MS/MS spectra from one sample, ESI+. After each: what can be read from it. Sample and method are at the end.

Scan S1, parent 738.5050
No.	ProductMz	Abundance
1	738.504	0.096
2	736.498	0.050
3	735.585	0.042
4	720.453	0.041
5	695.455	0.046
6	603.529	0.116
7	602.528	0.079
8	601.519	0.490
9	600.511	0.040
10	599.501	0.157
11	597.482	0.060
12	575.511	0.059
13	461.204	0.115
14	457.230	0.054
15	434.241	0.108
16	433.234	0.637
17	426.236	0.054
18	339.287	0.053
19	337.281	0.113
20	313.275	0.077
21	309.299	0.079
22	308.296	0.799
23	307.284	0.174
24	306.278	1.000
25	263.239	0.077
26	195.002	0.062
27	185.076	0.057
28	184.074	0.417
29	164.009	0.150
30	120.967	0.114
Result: Best ion formula, uncertain: C39H74NNaO8P+. Confidence 0.71. Retention 573 s.
Peak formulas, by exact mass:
164.009 C2H8NNaO4P+
195.002 C3H9NaO6P+
306.278 C20H36NO+
308.296 C20H38NO+
313.275 C19H37O3+
339.287 C19H40NaO3+
426.236 C20H38NNaO5P+
599.501 C37H68NaO4+
602.528 C35H73NO4P+
738.504 precursor

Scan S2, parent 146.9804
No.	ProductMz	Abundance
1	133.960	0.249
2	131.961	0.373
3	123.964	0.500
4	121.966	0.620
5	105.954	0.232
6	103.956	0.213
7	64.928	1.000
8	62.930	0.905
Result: Likely inorganic or metal-containing ion. Confidence 0.80. Retention 577 s.

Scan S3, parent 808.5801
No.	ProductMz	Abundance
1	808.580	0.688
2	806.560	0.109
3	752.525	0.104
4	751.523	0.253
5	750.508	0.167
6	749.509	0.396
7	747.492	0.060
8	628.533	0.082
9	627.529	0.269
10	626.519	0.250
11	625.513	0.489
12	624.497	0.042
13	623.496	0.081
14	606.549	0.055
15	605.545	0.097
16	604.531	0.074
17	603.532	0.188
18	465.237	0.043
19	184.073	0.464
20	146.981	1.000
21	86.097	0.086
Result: Best ion formula, uncertain: C46H81NO8P+. What was isolated is the M+2 isotope of that ion. Confidence 0.67. Retention 600 s.

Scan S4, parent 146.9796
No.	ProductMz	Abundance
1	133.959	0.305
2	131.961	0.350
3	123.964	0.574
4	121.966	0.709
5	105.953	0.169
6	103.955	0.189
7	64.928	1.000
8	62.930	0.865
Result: Likely inorganic or metal-containing ion. Confidence 0.80. Retention 607 s.

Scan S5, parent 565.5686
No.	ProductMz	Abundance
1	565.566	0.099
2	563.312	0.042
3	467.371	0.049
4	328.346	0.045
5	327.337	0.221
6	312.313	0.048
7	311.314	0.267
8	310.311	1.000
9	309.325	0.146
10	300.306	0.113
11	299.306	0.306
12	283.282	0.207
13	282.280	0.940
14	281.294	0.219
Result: [M+H]+ of C36H72N2O2; a weak lead is N-[2-(hexadecanoylamino)ethyl]octadecanamide, CCCCCCCCCCCCCCCCCC(=O)NCCNC(=O)CCCCCCCCCCCCCCC or something close to it. Confidence 0.52. Retention 573 s.
Peak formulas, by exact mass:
282.280 C18H36NO+
299.306 C18H39N2O+
310.311 C20H40NO+
327.337 C20H43N2O+
565.566 precursor
Chance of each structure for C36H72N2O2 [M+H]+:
N-[2-(hexadecanoylamino)ethyl]octadecanamide, CCCCCCCCCCCCCCCCCC(=O)NCCNC(=O)CCCCCCCCCCCCCCC: 0.43
other: 0.57

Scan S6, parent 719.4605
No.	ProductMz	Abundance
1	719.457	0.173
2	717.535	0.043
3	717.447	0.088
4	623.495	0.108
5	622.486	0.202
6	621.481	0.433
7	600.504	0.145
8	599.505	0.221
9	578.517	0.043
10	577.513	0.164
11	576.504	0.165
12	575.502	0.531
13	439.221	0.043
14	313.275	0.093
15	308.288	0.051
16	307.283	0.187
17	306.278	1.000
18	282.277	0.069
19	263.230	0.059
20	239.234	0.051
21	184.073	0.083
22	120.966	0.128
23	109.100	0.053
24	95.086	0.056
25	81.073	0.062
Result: Best ion formula, uncertain: C39H69NaO8P+. Retention 594 s.

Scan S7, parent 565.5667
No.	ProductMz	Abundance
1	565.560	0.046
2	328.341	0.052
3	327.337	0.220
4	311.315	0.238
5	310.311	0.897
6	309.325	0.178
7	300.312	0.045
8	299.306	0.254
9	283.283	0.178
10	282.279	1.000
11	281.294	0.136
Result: [M+H]+ of C36H72N2O2; a weak lead is N-[2-(hexadecanoylamino)ethyl]octadecanamide, CCCCCCCCCCCCCCCCCC(=O)NCCNC(=O)CCCCCCCCCCCCCCC or something close to it. Class: Fatty Acyls. Confidence 0.52. Retention 580 s.
Peak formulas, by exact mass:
281.294 C18H37N2+
282.279 C18H36NO+
299.306 C18H39N2O+
309.325 C20H41N2+
310.311 C20H40NO+
327.337 C20H43N2O+
565.560 precursor
Chance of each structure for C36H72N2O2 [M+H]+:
N-[2-(hexadecanoylamino)ethyl]octadecanamide, CCCCCCCCCCCCCCCCCC(=O)NCCNC(=O)CCCCCCCCCCCCCCC: 0.43
other: 0.57

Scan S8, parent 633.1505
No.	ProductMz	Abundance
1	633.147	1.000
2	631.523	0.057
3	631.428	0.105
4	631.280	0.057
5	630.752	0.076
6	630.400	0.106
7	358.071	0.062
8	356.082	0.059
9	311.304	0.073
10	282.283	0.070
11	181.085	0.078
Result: Likely siloxane background ion. This scan alone may not settle the call. Confidence 0.93. Retention 579 s.

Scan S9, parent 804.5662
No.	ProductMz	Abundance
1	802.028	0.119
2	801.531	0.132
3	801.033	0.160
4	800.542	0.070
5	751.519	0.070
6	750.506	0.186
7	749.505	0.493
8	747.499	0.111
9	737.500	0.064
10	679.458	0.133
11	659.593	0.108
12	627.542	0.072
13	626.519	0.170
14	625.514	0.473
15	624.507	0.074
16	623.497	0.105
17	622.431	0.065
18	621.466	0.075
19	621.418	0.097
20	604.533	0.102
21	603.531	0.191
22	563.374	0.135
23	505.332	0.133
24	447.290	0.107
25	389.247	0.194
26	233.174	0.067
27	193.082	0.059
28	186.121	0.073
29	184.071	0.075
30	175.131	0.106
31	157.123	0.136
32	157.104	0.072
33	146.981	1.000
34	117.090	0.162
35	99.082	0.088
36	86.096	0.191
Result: Small ions: 157.123 C9H17O2+, 86.096 C5H12N+. Retention 623 s.

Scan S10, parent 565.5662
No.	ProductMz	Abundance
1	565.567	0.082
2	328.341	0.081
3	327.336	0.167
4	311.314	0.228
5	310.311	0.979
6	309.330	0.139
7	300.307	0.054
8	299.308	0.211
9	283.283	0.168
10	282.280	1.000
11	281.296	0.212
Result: Best ion formula, uncertain: C36H73N2O2+. This spectrum alone may not be enough to confirm it. Confidence 0.83. Retention 575 s.
Peak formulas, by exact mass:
281.296 C18H37N2+
282.280 C18H36NO+
310.311 C20H40NO+
327.336 C20H43N2O+
565.567 precursor
Chance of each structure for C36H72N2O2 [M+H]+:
N-[2-(hexadecanoylamino)ethyl]octadecanamide, CCCCCCCCCCCCCCCCCC(=O)NCCNC(=O)CCCCCCCCCCCCCCC: 0.11
CCCCCCCCCCCCCCCC(=O)NCCN(CC)C(=O)CCCCCCCCCCCCCCC (in silico): 0.05
other: 0.84

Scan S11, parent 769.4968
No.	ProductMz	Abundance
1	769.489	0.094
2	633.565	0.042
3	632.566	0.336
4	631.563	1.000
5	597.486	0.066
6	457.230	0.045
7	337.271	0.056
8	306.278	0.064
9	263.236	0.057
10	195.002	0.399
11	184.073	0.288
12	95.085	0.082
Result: Best ion formula, uncertain: C40H75NaO10P+. Some main peaks are unassigned, so the spectrum may be mixed. Retention 629 s.

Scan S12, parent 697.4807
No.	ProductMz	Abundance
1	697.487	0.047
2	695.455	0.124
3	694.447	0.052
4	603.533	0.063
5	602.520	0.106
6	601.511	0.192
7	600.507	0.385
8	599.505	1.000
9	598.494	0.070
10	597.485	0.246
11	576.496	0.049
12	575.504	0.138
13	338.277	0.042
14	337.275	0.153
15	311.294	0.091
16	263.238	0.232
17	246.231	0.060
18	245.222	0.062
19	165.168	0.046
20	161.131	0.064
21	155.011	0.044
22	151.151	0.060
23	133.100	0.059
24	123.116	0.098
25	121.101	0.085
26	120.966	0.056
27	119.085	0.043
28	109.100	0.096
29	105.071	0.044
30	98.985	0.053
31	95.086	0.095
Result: Ion C39H70O8P+, likely [M+H]+ of C39H69O8P; structure open. Confidence 0.86. Retention 581 s.
Peak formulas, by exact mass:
95.086 C7H11+
98.985 H4O4P+
105.071 C8H9+
109.100 C8H13+
119.085 C9H11+
121.101 C9H13+
123.116 C9H15+
155.011 C3H8O5P+
263.238 C18H31O+
311.294 C20H39O2+
575.504 C37H67O4+
599.505 C39H67O4+
697.487 precursor

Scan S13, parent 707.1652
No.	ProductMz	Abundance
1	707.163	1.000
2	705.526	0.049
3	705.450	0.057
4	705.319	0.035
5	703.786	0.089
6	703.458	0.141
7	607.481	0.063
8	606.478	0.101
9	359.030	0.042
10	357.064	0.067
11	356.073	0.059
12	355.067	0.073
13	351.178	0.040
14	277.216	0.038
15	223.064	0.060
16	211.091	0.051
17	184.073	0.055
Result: Likely siloxane background ion. This scan alone may not settle the call. Confidence 0.90. Retention 609 s.

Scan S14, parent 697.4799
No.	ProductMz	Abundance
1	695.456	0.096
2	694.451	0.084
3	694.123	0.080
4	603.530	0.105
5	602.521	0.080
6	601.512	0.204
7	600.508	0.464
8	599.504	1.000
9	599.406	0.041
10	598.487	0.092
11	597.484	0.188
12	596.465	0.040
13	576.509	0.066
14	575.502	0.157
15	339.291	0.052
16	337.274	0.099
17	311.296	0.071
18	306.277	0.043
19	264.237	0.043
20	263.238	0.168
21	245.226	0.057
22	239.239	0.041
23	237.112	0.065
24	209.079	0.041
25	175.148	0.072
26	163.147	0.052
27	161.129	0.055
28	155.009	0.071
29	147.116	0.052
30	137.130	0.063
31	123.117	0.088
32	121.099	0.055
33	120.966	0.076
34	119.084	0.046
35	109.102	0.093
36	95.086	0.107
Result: Ion C39H70O8P+, likely [M+H]+ of C39H69O8P; structure open. Confidence 0.98. Retention 582 s.
Peak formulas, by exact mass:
95.086 C7H11+
109.102 C8H13+
123.117 C9H15+
147.116 C11H15+
175.148 C13H19+
237.112 C13H17O4+
245.226 C18H29+
337.274 C21H37O3+
575.502 C37H67O4+
599.406 C33H60O7P+
599.504 C39H67O4+

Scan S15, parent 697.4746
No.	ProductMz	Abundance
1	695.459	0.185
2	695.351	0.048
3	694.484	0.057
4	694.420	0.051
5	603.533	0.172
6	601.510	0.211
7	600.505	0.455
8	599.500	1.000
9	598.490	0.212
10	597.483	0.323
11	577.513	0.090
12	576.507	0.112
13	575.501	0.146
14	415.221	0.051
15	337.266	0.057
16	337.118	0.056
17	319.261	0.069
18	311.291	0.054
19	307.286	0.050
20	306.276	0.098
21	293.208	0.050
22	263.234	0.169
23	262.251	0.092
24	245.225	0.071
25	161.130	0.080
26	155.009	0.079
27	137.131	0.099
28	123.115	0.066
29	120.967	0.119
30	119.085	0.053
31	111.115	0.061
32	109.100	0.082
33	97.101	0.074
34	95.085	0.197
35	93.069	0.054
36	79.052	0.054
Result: Small ions: 97.101 C7H13+, 95.085 C7H11+, 93.069 C7H9+. Retention 612 s.

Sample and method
Source given for the study: food metagenome
Instrument: maXis
Preparation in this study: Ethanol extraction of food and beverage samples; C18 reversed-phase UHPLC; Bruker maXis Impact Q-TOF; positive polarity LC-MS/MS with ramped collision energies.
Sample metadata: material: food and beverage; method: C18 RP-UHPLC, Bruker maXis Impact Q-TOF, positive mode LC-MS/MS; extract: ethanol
Project: Global Foodomics dataset 3500
Repository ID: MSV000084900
